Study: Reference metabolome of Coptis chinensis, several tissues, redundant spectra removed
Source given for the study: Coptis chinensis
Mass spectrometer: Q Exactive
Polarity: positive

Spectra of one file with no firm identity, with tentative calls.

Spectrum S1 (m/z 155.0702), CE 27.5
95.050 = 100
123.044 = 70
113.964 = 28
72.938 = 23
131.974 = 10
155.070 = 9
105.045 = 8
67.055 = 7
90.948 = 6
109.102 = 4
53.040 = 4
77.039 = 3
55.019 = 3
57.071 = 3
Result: Tentatively Syringol, COc1cccc(OC)c1O (C8H10O3, [M+H]+). Class: Phenols.
Candidates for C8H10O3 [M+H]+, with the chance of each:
Syringol, COc1cccc(OC)c1O: 53%
none of these: 47%
Annotated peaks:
155.070 C8H11O3+ precursor
123.044 C7H7O2+ loss of CH4O
95.050 C6H7O+ loss of C2H4O2
67.055 C5H7+ loss of C3H4O3

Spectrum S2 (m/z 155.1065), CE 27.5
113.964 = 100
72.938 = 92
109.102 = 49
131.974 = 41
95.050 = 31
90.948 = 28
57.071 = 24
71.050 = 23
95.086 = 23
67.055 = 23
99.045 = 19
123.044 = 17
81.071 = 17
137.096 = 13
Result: Likely formula C9H14O2 ([M+H]+, ion C9H15O2+). Much of the strong signal is not assigned to this ion.

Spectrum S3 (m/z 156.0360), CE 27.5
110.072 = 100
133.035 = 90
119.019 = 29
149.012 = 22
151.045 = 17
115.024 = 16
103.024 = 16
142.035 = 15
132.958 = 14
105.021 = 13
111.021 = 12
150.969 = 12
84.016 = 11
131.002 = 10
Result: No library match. No formula scored well.

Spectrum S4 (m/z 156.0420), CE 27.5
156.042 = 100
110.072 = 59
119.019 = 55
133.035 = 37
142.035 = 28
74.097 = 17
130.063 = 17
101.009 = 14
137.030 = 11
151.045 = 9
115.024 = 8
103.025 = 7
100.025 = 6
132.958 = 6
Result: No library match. No formula scored well.

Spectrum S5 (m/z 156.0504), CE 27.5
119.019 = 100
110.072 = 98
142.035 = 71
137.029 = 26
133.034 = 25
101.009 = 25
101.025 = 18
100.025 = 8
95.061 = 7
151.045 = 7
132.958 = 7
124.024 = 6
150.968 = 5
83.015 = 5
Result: Probably not a sample metabolite as such: magnesium adduct ion, MgC5H10NO3+.

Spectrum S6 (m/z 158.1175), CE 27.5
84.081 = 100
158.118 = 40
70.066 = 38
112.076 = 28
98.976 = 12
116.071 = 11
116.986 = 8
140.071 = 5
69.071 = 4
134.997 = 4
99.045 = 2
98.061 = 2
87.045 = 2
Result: Likely formula C8H15NO2 ([M+H]+, ion C8H16NO2+).
Annotated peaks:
158.118 C8H16NO2+ precursor
116.071 C5H10NO2+ loss of C3H6
112.076 C6H10NO+ loss of C2H6O
84.081 C5H10N+ loss of C3H6O2
70.066 C4H8N+ loss of C4H8O2

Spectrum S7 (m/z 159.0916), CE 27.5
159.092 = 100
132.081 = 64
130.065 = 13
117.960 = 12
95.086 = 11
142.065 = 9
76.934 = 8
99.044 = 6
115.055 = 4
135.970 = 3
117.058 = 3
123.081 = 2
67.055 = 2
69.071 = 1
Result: Likely formula C10H10N2 ([M+H]+, ion C10H11N2+).
Annotated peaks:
159.092 C10H11N2+ precursor
142.065 C10H8N+ loss of NH3
132.081 C9H10N+ loss of HCN
130.065 C9H8N+ loss of CH3N
115.055 C9H7+ loss of CH4N2

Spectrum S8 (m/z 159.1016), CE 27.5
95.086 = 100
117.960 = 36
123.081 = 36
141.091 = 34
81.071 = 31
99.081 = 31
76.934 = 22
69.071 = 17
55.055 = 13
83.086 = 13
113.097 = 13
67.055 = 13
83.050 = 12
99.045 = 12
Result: Likely formula C8H14O3 ([M+H]+, ion C8H15O3+).
Annotated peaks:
141.091 C8H13O2+ loss of H2O
123.081 C8H11O+ loss of 2 H2O
113.097 C7H13O+ loss of CH2O2
99.081 C6H11O+ loss of C2H4O2
99.045 C5H7O2+ loss of C3H8O
95.086 C7H11+ loss of CH2O2 + H2O
83.086 C6H11+ loss of C2H4O3
83.050 C5H7O+ loss of C3H8O2
81.071 C6H9+ loss of C2H6O3
69.071 C5H9+ loss of C3H6O3
67.055 C5H7+ loss of C3H8O3
55.055 C4H7+

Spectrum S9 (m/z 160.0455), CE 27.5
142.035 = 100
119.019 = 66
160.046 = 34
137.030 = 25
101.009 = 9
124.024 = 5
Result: Probably not a sample metabolite as such: magnesium adduct ion, MgC4H10NO4+.

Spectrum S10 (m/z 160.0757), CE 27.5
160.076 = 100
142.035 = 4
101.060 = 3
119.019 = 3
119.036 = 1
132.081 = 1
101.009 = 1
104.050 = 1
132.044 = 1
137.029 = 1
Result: Ion formula probably C10H10NO+.

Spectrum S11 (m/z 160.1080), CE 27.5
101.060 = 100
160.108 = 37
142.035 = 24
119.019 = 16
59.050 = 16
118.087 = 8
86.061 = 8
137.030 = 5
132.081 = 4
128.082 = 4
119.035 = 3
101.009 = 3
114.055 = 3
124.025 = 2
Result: Likely formula C6H13N3O2 ([M+H]+, ion C6H14N3O2+). The call may need more than this one scan.
Candidates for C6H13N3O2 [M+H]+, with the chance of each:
Guanidinobutyric acid methyl ester, COC(=O)CCCNC(=N)N: 36%
none of these: 64%
Annotated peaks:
160.108 C6H14N3O2+ precursor
128.082 C5H10N3O+ loss of CH4O
118.087 C5H12NO2+ loss of CH2N2
101.060 C5H9O2+ loss of CH5N3
86.061 C4H8NO+ loss of C2H6N2O
59.050 C3H7O+

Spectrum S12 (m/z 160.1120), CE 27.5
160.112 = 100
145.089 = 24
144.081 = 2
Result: Likely formula C11H13N ([M+H]+, ion C11H14N+).
Candidates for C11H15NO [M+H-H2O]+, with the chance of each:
Mephedrone, CNC(C)C(=O)c1ccc(C)cc1: 15%
none of these: 85%
Annotated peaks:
160.112 C11H14N+ precursor
145.089 C10H11N+•
144.081 C10H10N+ loss of CH4

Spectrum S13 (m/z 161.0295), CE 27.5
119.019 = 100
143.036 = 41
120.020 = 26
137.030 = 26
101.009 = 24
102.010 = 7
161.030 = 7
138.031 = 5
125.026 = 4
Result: Probably not a sample metabolite as such: magnesium adduct ion, MgC4H9O5+.

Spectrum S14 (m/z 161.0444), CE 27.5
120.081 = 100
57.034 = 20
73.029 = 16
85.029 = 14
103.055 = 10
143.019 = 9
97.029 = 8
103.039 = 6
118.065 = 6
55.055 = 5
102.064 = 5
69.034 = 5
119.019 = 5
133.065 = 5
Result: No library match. No formula scored well. Small ions: 103.055 C8H7+, 103.039 C4H7O3+, 97.029 C5H5O2+, 85.029 C4H5O2+.

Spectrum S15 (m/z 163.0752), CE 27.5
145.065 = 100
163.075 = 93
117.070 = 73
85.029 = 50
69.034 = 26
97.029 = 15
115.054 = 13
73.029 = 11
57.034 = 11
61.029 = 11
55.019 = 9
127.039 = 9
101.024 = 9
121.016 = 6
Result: Ion formula probably C10H11O2+. The call may need more than this one scan.
Annotated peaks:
163.075 C10H11O2+ precursor
145.065 C10H9O+ loss of H2O
117.070 C9H9+ loss of CH2O2
115.054 C9H7+ loss of CH4O2
97.029 C5H5O2+ loss of C5H6
85.029 C4H5O2+ loss of C6H6
73.029 C3H5O2+ loss of C7H6
69.034 C4H5O+ loss of C6H6O
61.029 C2H5O2+
57.034 C3H5O+
55.019 C3H3O+

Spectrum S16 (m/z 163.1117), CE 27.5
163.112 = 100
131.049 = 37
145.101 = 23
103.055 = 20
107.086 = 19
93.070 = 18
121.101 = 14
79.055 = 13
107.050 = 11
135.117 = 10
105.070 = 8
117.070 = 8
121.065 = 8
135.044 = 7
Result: Ion formula C11H15O+; adduct and structure open.
Candidates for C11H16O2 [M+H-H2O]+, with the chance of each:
Dihydroactinidiolide, CC1(C)CCCC2(C)OC(=O)C=C12: 4%
3-hydroxy-3,7-dimethyl-2,3a,4,7a-tetrahydro-1H-inden-5-one, CC1=CC(=O)CC2C1CCC2(C)O: 4%
CCC(O)C=CC=CC=CC(C)=O (in silico): 3%
none of these: 89%
Annotated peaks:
163.112 C11H15O+ precursor
145.101 C11H13+ loss of H2O
135.117 C10H15+ loss of CO
121.101 C9H13+ loss of C2H2O
121.065 C8H9O+ loss of C3H6
117.070 C9H9+ loss of C2H6O
107.086 C8H11+ loss of C3H4O
107.050 C7H7O+ loss of C4H8
105.070 C8H9+ loss of C3H6O
103.055 C8H7+ loss of C3H8O
93.070 C7H9+ loss of C4H6O
79.055 C6H7+ loss of C5H8O

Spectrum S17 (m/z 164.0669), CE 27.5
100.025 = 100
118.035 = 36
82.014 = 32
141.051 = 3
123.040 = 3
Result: Probably not a sample metabolite as such: magnesium adduct ion, MgC6H10N3O+.

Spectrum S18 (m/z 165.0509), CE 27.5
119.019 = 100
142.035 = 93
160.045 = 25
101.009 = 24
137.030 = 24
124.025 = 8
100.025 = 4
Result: Probably not a sample metabolite as such: magnesium adduct ion, MgC6H9N2O2+.

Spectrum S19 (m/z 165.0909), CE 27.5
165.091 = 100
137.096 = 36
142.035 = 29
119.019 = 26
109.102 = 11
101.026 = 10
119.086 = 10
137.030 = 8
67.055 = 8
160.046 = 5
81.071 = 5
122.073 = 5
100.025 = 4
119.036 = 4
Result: Ion formula C10H13O2+; adduct and structure open.

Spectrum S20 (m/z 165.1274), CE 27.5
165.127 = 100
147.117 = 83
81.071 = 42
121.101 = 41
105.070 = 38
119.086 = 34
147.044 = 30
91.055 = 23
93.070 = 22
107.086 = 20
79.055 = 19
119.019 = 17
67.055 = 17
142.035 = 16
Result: Likely formula C11H16O ([M+H]+, ion C11H17O+). Class: Organooxygen compounds.
Candidates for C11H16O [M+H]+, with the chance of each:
bicyclo[5.3.1]undec-7-en-2-one, O=C1CCCCC2=CCCC1C2: 10%
none of these: 90%
Annotated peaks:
165.127 C11H17O+ precursor
147.117 C11H15+ loss of H2O
121.101 C9H13+ loss of C2H4O
119.086 C9H11+ loss of C2H6O
107.086 C8H11+ loss of C3H6O
105.070 C8H9+ loss of C3H8O
93.070 C7H9+ loss of C4H8O
91.055 C7H7+ loss of C4H10O
81.071 C6H9+ loss of C5H8O
79.055 C6H7+ loss of C5H10O
67.055 C5H7+ loss of C6H10O

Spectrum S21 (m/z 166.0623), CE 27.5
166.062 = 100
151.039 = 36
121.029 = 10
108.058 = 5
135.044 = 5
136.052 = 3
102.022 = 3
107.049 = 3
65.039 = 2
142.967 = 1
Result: Probably not a sample metabolite as such: calcium adduct ion, CaC3H14N2O3+.

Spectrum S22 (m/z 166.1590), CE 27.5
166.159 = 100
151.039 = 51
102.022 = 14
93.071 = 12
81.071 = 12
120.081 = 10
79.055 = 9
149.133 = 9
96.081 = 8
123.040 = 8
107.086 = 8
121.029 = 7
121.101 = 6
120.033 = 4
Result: Likely formula C11H19N ([M+H]+, ion C11H20N+).

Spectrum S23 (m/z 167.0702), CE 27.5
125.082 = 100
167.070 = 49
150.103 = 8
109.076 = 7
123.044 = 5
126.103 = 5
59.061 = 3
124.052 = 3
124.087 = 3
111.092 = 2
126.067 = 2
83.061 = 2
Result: Ion formula probably C9H11O3+. Much of the strong signal is not assigned to this ion.

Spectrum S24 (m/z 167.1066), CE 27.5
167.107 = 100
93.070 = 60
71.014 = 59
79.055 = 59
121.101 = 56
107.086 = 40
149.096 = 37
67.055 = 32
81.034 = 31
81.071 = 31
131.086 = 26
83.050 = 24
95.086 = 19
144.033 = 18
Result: Likely formula C10H14O2 ([M+H]+, ion C10H15O2+).
Candidates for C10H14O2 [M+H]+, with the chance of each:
Nepetalactone, CC1=COC(=O)C2C(C)CCC12: 7%
3-propan-2-ylidene-5-prop-1-en-2-yloxolan-2-one, C=C(C)C1CC(=C(C)C)C(=O)O1: 7%
Mintlactone, CC1=C2CCC(C)CC2OC1=O: 4%
2,4-dimethyl-3-(2-methylprop-1-enyl)-2H-furan-5-one, CC(C)=CC1=C(C)C(=O)OC1C: 4%
none of these: 78%
Annotated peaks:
167.107 C10H15O2+ precursor
149.096 C10H13O+ loss of H2O
131.086 C10H11+ loss of 2 H2O
121.101 C9H13+ loss of CH2O2
107.086 C8H11+ loss of C2H4O2
95.086 C7H11+ loss of C3H4O2
93.070 C7H9+ loss of C3H6O2
83.050 C5H7O+ loss of C5H8O
81.071 C6H9+ loss of C4H6O2
81.034 C5H5O+ loss of C5H10O
79.055 C6H7+ loss of C4H8O2
71.014 C3H3O2+ loss of C7H12
67.055 C5H7+

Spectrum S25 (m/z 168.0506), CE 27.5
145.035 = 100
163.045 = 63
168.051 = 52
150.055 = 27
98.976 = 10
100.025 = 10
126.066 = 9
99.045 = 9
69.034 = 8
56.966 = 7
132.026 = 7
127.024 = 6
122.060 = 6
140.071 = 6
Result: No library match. No formula scored well.

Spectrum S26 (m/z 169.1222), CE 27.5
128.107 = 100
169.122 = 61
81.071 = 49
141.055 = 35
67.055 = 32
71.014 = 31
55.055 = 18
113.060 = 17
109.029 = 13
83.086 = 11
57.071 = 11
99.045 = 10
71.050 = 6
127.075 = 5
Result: Ion formula probably C10H17O2+. The call may need more than this one scan.
Annotated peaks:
169.122 C10H17O2+ precursor
127.075 C7H11O2+ loss of C3H6
113.060 C6H9O2+ loss of C4H8
99.045 C5H7O2+ loss of C5H10
83.086 C6H11+ loss of C4H6O2
81.071 C6H9+ loss of C4H8O2
71.050 C4H7O+ loss of C6H10O
71.014 C3H3O2+ loss of C7H14
67.055 C5H7+
57.071 C4H9+
55.055 C4H7+

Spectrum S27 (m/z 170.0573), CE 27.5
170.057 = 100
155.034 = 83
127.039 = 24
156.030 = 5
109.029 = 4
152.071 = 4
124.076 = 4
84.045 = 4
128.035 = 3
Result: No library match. Formula candidates: C4H13NO4P+ (64% of fragment height). Small ions: 127.039 C6H7O3+.

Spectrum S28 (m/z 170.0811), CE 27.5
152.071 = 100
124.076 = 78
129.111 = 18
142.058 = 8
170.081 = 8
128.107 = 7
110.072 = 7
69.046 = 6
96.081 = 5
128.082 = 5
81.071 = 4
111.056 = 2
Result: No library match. Formula candidates: C8H12NO3+ (47% of fragment height). The first would be C8H11NO3 as [M+H]+. If C8H12NO3+: fragments: 152.071 C8H10NO2+, 124.076 C7H10NO+, 96.081 C6H10N+, 81.071 C6H9+. Losses from the precursor: H2O to 152.071, CH2O2 to 124.076.

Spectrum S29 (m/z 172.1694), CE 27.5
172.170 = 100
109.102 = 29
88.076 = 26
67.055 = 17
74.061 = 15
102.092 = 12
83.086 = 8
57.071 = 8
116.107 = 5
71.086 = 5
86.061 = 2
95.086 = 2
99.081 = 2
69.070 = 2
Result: Tentatively Decanamide, CCCCCCCCCC(N)=O (C10H21NO, [M+H]+). Class: Fatty Acyls.
Candidates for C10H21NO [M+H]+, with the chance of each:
Decanamide, CCCCCCCCCC(N)=O: 68%
none of these: 32%
Annotated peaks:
172.170 C10H22NO+ precursor
116.107 C6H14NO+ loss of C4H8
109.102 C8H13+ loss of C2H9NO
102.092 C5H12NO+ loss of C5H10
99.081 C6H11O+ loss of C4H11N
95.086 C7H11+ loss of C3H11NO
88.076 C4H10NO+ loss of C6H12
86.061 C4H8NO+ loss of C6H14
83.086 C6H11+ loss of C4H11NO
74.061 C3H8NO+ loss of C7H14
71.086 C5H11+
69.070 C5H9+
67.055 C5H7+
57.071 C4H9+
